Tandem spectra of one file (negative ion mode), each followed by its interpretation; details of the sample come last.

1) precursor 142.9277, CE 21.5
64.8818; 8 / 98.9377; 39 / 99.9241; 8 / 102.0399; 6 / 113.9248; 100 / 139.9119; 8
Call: Reads as inorganic or metal-containing ion. Elutes at 10.2 min.

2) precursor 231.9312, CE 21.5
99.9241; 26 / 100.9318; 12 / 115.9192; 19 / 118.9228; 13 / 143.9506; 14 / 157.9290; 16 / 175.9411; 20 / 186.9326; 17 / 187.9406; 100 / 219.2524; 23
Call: Reads as inorganic or metal-containing ion. Elutes at 10.2 min.

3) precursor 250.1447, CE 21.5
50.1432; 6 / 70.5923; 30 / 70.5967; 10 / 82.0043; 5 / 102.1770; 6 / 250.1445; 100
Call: Reads as inorganic or metal-containing ion. A better scan would help confirm this. Elutes at 10.2 min.

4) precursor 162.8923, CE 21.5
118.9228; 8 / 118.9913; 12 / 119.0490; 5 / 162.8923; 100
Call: Reads as inorganic or metal-containing ion. A better scan would help confirm this. Elutes at 10.3 min.

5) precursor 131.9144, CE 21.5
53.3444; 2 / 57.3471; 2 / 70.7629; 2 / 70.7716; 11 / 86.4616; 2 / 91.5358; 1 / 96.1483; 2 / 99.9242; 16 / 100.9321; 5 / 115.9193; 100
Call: Reads as inorganic or metal-containing ion. A better scan would help confirm this. Elutes at 10.3 min.

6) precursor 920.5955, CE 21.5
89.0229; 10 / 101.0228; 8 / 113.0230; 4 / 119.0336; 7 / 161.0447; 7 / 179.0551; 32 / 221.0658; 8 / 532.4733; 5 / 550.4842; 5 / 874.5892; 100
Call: Mass differences fit CH2O2 to 874.5892. Ion formula probably C47H86NO16-. Elutes at 10.3 min.

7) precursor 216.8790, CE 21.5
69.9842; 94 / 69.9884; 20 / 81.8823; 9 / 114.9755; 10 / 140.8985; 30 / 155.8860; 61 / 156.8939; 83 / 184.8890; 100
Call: Reads as inorganic or metal-containing ion. Elutes at 10.3 min.

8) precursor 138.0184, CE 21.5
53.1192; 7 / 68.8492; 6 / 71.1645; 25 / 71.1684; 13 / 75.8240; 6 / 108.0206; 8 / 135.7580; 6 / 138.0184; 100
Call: Reads as inorganic or metal-containing ion. A better scan would help confirm this. Elutes at 10.3 min.

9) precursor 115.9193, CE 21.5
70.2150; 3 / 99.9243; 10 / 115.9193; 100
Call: Reads as inorganic or metal-containing ion. A better scan would help confirm this. Elutes at 10.3 min.

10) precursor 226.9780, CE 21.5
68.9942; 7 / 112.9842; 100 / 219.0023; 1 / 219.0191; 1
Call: Reads as inorganic or metal-containing ion. Elutes at 10.3 min.

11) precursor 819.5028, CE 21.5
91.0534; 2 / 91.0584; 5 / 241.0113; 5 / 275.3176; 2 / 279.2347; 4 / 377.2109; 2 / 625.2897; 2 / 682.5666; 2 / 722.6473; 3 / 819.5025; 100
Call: Main product ions: 377.2109 C25H29O3-, 241.0113 C6H10O8P-. Ion formula probably C42H76O13P-. Elutes at 10.3 min.

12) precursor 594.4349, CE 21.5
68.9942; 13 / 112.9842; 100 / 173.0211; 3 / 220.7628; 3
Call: Ion formula probably C32H61NNaO7-. Another ion of the same compound would help confirm this. Elutes at 10.3 min.

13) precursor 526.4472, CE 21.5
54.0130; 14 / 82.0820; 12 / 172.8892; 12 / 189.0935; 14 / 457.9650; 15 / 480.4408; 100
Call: Mass differences fit CH2O2 to 480.4408. Ion formula probably C31H60NO5-. Elutes at 10.3 min.

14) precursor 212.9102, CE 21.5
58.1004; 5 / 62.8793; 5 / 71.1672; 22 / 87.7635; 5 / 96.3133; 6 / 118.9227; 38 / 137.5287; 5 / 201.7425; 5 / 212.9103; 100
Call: Reads as inorganic or metal-containing ion. A better scan would help confirm this. Elutes at 10.4 min.

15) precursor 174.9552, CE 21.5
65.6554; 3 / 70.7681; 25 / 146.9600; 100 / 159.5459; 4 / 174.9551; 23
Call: Reads as inorganic or metal-containing ion. A better scan would help confirm this. Elutes at 10.4 min.

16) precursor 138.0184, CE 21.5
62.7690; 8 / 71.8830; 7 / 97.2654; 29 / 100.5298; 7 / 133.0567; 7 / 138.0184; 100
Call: Reads as inorganic or metal-containing ion. A better scan would help confirm this. Elutes at 10.5 min.

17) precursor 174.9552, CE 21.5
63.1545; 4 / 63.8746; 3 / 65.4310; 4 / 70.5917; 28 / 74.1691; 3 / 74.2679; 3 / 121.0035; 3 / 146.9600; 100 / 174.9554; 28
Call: Reads as inorganic or metal-containing ion. A better scan would help confirm this. Elutes at 10.6 min.

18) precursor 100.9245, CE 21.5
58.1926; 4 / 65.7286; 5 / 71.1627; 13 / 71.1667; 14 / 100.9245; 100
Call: Reads as inorganic or metal-containing ion. A better scan would help confirm this. The spectrum may be mixed. Elutes at 10.6 min.

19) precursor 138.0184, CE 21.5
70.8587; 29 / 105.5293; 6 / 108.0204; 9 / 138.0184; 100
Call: Reads as inorganic or metal-containing ion. A better scan would help confirm this. Elutes at 10.6 min.

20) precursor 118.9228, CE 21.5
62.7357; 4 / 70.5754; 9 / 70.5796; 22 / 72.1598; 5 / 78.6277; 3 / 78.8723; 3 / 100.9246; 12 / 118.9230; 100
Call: Reads as inorganic or metal-containing ion. A better scan would help confirm this. The spectrum may be mixed. Elutes at 10.6 min.

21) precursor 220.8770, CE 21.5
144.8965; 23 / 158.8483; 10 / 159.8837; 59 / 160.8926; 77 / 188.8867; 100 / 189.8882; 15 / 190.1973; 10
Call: Reads as inorganic or metal-containing ion. Elutes at 10.6 min.

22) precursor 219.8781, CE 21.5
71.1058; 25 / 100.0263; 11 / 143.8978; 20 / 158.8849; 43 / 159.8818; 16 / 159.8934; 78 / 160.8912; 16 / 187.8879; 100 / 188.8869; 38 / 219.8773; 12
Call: Reads as inorganic or metal-containing ion. Elutes at 10.6 min.

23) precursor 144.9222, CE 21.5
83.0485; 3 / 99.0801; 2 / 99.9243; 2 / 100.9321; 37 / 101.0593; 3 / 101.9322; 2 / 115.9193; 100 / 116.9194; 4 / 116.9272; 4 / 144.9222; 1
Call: Reads as inorganic or metal-containing ion. Elutes at 10.7 min.

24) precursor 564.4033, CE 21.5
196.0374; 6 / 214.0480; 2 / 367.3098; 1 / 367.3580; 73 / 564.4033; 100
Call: Tentatively the lipid LPE 24:0 (C29H60NO7P, [M-H]-). Elutes at 10.7 min.

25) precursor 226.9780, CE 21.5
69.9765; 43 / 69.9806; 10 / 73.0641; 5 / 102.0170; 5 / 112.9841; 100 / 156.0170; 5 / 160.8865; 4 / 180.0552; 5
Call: Reads as inorganic or metal-containing ion. Elutes at 10.7 min.

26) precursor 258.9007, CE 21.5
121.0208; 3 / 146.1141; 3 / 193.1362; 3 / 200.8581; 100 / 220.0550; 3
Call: Reads as inorganic or metal-containing ion. A better scan would help confirm this. Elutes at 10.7 min.

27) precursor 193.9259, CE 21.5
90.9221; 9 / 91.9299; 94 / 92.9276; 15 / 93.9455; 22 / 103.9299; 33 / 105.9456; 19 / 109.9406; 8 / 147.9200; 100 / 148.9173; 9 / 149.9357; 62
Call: Reads as inorganic or metal-containing ion. Elutes at 10.7 min.

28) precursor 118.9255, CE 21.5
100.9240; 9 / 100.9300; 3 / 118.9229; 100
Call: Reads as inorganic or metal-containing ion. A better scan would help confirm this. The spectrum may be mixed. Elutes at 10.7 min.

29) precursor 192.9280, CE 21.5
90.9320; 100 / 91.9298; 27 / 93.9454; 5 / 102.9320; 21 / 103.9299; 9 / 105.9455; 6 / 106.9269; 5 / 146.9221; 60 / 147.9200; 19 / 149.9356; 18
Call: Reads as inorganic or metal-containing ion. Elutes at 10.7 min.

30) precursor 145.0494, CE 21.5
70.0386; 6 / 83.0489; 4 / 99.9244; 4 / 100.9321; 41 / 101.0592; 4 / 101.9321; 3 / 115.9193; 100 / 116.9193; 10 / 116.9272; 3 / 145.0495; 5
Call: Reads as inorganic or metal-containing ion. The spectrum may be mixed. Elutes at 10.7 min.

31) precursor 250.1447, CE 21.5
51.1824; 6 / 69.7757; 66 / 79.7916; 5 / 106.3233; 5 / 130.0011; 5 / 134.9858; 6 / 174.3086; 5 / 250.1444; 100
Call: Reads as inorganic or metal-containing ion. A better scan would help confirm this. Elutes at 10.7 min.

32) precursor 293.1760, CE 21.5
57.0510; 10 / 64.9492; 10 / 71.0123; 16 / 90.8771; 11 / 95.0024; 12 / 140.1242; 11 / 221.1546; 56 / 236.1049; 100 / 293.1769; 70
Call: Composition C17H25O4-; not identified further. A better scan would help confirm this. Elutes at 10.7 min.

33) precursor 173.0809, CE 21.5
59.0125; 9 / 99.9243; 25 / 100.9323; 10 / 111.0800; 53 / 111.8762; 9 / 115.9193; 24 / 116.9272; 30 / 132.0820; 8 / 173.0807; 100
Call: Reads as inorganic or metal-containing ion. Elutes at 10.7 min.

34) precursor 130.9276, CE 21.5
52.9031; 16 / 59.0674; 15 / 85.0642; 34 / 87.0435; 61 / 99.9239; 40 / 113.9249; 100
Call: Reads as inorganic or metal-containing ion. The spectrum may be mixed. Elutes at 10.7 min.

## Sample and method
Organism or sample type: Solanum lycopersicum
Mass spectrometer: Thermo Q Exactive Plus Orbitrap
Study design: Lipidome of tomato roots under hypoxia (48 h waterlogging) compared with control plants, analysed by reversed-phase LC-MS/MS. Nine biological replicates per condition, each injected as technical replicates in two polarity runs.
Method: C30 reversed phase, negative mode
Material: roots
Treatment: control (no waterlogging)
Extract: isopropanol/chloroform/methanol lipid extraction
Strain: Moneymaker
Title: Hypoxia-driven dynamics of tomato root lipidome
